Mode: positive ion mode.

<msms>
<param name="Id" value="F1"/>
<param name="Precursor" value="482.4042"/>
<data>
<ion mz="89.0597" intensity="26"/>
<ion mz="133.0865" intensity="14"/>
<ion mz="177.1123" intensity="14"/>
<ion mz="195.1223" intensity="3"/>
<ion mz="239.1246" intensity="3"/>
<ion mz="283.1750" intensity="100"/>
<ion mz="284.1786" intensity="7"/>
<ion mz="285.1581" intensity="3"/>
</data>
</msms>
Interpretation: Ion C25H56NO7+, likely [M+NH4]+ of C25H52O7; structure open. Retention time: 10.7 min.
Fragment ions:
- 283.1750 = C12H27O7+ (C13H29N lost)
Ranked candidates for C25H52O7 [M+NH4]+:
- CCCCCCCCCCCCCOCCOCCOCCOCCOCCOCCO, p=0.24
- CCCCCCCCCCCC(C)OCCOCCOCCOCCOCCOCCO (in silico), p=0.08
- none of these, p=0.68

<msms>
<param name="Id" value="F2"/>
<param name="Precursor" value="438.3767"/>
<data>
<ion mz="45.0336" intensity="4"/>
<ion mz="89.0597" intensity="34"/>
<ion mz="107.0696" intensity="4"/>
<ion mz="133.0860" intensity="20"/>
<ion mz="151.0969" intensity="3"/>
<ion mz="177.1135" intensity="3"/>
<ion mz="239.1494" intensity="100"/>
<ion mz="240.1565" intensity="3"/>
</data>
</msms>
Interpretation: Ion C23H52NO6+, likely [M+NH4]+ of C23H48O6; structure open. Retention time: 10.8 min.
Fragment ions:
- 239.1494 = C10H23O6+ (C13H29N lost)
Ranked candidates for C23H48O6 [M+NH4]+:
- 2-[2-[2-[2-(2-tridecoxyethoxy)ethoxy]ethoxy]ethoxy]ethanol, CCCCCCCCCCCCCOCCOCCOCCOCCOCCO, p=0.13
- CCCCCCCCCCCC(C)OCCOCCOCCOCCOCCO (in silico), p=0.08
- CCCCCCCC(CCCCC)OCCOCCOCCOCCOCCO, p=0.03
- none of these, p=0.76

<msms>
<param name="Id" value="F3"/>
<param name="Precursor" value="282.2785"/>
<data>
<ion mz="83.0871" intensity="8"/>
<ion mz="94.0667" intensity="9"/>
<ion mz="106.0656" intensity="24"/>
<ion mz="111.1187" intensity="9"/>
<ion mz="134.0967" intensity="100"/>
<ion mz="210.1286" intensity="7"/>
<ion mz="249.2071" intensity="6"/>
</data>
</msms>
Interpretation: Composition C18H36NO+; not identified further. Retention time: 11.1 min.

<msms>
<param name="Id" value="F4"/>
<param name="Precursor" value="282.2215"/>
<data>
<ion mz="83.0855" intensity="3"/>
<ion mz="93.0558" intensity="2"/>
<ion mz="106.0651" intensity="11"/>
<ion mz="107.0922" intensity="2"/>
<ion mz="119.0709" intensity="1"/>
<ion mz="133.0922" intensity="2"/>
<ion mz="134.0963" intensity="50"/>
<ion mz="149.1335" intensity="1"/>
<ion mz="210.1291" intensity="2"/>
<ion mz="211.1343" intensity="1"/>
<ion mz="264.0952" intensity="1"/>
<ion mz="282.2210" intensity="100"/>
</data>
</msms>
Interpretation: [M+H]+ of C20H27N; best candidate, uncertain: N-phenyl-4-(2,4,4-trimethylpentan-2-yl)aniline, CC(C)(C)CC(C)(C)c1ccc(Nc2ccccc2)cc1. Retention time: 11.1 min.
Fragment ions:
- 83.0855 = C6H11+ (C14H17N lost)
- 106.0651 = C7H8N+ (C13H20 lost)
- 134.0963 = C9H12N+ (C11H16 lost)
- 282.2210 = precursor
Ranked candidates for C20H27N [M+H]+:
- N-phenyl-4-(2,4,4-trimethylpentan-2-yl)aniline, CC(C)(C)CC(C)(C)c1ccc(Nc2ccccc2)cc1, p=0.55
- DBDPA, CC(C)(C)c1ccc(Nc2ccc(C(C)(C)C)cc2)cc1, p=0.10
- 4-(2-methylheptan-2-yl)-N-phenylaniline, CCCCCC(C)(C)c1ccc(Nc2ccccc2)cc1, p=0.06
- none of these, p=0.29

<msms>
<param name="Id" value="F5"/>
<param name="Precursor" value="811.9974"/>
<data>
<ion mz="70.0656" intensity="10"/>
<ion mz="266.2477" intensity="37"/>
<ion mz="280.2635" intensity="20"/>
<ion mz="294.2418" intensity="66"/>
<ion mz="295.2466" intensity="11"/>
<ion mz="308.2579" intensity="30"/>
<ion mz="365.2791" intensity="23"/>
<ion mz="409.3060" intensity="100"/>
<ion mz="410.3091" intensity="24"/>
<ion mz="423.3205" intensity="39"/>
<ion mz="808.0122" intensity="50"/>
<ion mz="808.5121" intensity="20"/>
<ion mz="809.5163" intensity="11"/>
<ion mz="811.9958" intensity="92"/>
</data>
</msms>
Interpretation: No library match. No confident formula. Small ions: 70.0656 C4H8N+. Retention time: 13.4 min.

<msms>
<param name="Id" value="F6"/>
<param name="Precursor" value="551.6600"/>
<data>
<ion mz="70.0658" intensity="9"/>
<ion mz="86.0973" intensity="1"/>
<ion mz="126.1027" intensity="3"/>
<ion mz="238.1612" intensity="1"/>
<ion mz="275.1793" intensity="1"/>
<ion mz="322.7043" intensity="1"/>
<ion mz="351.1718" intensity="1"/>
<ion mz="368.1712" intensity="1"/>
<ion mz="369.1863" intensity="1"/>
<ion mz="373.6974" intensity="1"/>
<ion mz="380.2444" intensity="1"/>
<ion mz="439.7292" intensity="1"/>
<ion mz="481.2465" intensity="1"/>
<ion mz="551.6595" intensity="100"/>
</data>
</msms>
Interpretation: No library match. No confident formula. Small ions: 126.1027 C6H12N3+, 86.0973 C5H12N+, 70.0658 C4H8N+. Often a marker: 70.0658 (proline immonium); isomers are possible. Retention time: 13.4 min.

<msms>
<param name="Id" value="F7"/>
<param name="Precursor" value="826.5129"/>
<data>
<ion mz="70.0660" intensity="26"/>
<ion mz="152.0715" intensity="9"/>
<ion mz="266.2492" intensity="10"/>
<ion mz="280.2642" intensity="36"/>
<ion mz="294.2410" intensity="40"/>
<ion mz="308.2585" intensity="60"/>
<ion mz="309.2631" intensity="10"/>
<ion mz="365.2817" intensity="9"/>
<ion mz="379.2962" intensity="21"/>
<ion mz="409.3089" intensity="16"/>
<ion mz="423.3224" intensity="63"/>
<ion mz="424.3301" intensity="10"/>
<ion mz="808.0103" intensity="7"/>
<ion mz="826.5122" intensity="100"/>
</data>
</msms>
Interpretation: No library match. No confident formula. Small ions: 152.0715 C8H10NO2+. Retention time: 13.4 min.

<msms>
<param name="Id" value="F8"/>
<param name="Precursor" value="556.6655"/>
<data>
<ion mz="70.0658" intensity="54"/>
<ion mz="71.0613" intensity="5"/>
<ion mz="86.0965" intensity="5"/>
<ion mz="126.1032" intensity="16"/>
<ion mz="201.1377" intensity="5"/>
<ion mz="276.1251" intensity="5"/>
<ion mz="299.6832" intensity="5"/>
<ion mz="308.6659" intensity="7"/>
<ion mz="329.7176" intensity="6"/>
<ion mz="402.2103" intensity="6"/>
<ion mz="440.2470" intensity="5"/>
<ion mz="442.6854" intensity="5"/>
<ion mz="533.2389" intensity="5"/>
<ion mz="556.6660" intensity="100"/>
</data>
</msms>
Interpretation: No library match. No confident formula. Small ions: 86.0965 C5H12N+, 70.0658 C4H8N+. Often a marker: 70.0658 (proline immonium); isomers are possible. Retention time: 13.5 min.

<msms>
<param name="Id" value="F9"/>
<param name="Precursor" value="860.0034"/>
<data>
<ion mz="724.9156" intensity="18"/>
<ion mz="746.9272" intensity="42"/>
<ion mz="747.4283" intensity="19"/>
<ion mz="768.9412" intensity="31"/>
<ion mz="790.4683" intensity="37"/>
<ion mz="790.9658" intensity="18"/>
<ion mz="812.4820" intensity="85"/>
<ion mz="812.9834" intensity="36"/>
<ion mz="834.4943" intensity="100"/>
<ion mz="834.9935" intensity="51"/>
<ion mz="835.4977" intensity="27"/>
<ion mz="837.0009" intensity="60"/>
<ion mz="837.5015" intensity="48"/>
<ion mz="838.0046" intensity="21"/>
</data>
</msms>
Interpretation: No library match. No confident formula. Losses from the precursor: C3H9NO2 to 768.9412. Retention time: 13.5 min.

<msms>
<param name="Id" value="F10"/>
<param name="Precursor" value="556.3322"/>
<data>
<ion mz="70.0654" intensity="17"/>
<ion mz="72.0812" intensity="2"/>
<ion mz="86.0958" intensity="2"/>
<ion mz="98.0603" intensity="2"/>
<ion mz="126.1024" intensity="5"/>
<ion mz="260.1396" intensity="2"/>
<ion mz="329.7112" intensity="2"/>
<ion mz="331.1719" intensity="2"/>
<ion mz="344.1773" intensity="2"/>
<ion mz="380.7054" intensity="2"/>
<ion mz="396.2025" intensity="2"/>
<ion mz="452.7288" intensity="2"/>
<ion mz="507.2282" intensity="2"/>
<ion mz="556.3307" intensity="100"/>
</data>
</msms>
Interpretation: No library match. No confident formula. Small ions: 126.1024 C6H12N3+, 98.0603 C5H8NO+, 86.0958 C5H12N+, 72.0812 C4H10N+, 70.0654 C4H8N+. Often a marker: 70.0654 (proline immonium); isomers are possible. Retention time: 13.6 min.

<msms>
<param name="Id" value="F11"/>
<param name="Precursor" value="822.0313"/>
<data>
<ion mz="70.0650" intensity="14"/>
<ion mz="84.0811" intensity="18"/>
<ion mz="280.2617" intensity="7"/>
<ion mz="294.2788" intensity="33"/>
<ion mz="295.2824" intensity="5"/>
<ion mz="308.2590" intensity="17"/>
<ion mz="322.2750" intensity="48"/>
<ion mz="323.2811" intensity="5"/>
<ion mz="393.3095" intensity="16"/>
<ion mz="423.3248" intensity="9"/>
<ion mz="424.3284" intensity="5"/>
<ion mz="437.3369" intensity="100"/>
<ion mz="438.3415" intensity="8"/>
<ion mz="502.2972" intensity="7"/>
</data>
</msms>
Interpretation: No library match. No confident formula. Small ions: 84.0811 C5H10N+, 70.0650 C4H8N+. Often a marker: 84.0811 (lysine or pipecolate immonium); isomers are possible. Retention time: 13.9 min.

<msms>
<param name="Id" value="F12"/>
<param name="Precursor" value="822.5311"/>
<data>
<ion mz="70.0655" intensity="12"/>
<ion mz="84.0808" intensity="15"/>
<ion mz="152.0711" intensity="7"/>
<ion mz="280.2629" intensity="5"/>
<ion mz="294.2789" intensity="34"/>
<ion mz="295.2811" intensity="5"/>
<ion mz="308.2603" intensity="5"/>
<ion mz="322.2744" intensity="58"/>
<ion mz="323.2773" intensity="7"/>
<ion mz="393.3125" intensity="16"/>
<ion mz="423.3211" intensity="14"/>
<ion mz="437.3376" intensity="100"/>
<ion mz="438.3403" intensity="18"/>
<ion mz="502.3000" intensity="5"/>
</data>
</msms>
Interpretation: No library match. No confident formula. Small ions: 152.0711 C8H10NO2+, 84.0808 C5H10N+, 70.0655 C4H8N+. Retention time: 13.9 min.

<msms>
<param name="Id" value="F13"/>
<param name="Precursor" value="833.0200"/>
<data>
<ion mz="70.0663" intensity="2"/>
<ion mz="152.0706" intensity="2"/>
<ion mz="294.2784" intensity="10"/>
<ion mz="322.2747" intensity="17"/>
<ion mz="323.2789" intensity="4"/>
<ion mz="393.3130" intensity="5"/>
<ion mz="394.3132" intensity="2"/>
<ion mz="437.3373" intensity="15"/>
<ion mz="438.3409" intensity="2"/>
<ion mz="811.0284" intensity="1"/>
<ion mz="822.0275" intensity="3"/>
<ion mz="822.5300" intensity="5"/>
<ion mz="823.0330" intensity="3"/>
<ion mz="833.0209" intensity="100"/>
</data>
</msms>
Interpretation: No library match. No confident formula. Small ions: 152.0706 C8H10NO2+. Retention time: 13.9 min.

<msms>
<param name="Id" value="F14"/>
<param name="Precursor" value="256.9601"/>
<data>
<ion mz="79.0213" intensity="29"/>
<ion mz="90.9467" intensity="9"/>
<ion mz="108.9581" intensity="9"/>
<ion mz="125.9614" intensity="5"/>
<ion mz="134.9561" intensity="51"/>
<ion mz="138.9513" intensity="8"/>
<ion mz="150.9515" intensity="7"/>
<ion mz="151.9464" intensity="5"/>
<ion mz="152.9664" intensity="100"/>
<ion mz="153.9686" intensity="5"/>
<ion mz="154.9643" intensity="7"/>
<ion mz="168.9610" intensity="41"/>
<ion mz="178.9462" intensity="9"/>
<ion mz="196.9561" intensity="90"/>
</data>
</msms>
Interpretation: Reads as inorganic or metal-containing ion. Retention time: 16.5 min.

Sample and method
Source: Streptomyces sp. BRA-346
Mass spectrometer: ESI-qQTOF Impact II
Study design: Streptomyces sp. BRA-346 was grown in four culture media (A1, TSB, TSBY, ISP2) to compare secondary metabolite production. Ethyl acetate extracts were analysed by UPLC-MS/MS, with medium-only controls and DMSO blanks. A1 was grown in two independent batches (C3 and C5).
Sample metadata: method: positive mode UPLC-MS/MS; extract: ethyl acetate crude extract; medium: TSBY
Study: Streptomyces sp. BRA-346 CultureMediaVariation
Accession: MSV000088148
